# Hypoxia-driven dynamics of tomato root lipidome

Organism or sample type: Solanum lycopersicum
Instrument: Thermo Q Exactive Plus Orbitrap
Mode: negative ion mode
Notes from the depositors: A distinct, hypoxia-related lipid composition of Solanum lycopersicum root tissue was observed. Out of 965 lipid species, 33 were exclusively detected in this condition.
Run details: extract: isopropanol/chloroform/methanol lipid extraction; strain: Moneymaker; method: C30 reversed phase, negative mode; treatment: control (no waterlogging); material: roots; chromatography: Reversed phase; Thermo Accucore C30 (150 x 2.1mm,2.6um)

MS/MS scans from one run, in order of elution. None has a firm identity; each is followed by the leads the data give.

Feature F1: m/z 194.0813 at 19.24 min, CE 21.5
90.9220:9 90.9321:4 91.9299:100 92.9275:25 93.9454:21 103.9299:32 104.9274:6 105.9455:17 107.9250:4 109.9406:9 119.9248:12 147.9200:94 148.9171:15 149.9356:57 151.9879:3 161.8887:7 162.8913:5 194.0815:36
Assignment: Likely inorganic or metal-containing ion. Estimated probability 0.80. The spectrum may be mixed.

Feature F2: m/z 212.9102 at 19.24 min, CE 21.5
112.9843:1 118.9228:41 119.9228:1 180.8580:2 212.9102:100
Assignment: Likely inorganic or metal-containing ion. Estimated probability 0.80.

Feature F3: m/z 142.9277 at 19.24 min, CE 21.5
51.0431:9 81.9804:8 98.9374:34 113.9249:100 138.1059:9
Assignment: Likely inorganic or metal-containing ion. Estimated probability 0.65.

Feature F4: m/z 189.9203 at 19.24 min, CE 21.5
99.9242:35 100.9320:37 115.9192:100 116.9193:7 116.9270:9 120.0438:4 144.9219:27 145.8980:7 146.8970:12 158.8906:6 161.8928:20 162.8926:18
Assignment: Likely inorganic or metal-containing ion. Estimated probability 0.80.

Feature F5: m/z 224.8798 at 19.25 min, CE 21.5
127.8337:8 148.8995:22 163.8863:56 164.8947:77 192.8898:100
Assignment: Likely inorganic or metal-containing ion. Estimated probability 0.80.

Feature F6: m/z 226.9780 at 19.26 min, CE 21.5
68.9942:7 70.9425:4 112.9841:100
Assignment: Likely inorganic or metal-containing ion. A better scan would help confirm this. Estimated probability 0.78.

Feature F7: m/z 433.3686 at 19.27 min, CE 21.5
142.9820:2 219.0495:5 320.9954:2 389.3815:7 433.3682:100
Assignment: The ion is C28H49O3-. A better scan would help confirm this.

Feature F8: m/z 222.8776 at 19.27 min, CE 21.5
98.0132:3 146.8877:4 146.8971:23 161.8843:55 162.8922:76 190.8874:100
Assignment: Likely inorganic or metal-containing ion. Estimated probability 0.80.

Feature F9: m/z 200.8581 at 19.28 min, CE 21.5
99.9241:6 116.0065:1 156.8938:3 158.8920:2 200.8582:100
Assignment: Likely inorganic or metal-containing ion. Estimated probability 0.80.

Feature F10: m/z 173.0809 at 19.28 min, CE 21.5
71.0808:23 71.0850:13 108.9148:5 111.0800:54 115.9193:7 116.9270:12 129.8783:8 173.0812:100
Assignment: Likely inorganic or metal-containing ion. A better scan would help confirm this. Estimated probability 0.78.

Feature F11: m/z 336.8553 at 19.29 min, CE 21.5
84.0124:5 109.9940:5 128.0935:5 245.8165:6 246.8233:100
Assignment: Likely inorganic or metal-containing ion. Estimated probability 0.65.

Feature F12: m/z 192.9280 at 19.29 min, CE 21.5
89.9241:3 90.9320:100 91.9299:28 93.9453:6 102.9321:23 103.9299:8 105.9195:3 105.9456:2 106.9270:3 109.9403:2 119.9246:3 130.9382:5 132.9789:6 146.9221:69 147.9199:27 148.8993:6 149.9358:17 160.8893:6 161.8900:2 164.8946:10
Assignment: Likely inorganic or metal-containing ion. Estimated probability 0.80.

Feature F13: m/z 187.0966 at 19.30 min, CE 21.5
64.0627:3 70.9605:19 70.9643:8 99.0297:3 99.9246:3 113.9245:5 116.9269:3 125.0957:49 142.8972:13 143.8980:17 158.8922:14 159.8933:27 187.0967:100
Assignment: Likely inorganic or metal-containing ion. A better scan would help confirm this. Estimated probability 0.78.

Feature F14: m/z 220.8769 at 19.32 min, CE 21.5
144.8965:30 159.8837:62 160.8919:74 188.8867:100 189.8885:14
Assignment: Likely inorganic or metal-containing ion. Estimated probability 0.80.

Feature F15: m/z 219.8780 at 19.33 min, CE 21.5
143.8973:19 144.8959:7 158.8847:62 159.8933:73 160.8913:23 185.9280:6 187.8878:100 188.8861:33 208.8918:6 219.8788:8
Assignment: Likely inorganic or metal-containing ion. Estimated probability 0.80.

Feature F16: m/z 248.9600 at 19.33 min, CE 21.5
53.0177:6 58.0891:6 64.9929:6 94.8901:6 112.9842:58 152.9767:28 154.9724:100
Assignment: Likely inorganic or metal-containing ion. Estimated probability 0.80.

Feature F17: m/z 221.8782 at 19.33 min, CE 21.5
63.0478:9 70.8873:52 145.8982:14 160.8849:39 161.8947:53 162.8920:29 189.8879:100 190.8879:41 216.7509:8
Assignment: Likely inorganic or metal-containing ion. Estimated probability 0.80.

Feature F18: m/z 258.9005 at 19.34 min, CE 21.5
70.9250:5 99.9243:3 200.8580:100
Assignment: Likely inorganic or metal-containing ion. A better scan would help confirm this. Estimated probability 0.78.

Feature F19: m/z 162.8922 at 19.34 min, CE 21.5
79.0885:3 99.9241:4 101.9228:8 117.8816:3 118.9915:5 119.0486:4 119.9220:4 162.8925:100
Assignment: Likely inorganic or metal-containing ion. A better scan would help confirm this. Estimated probability 0.78.
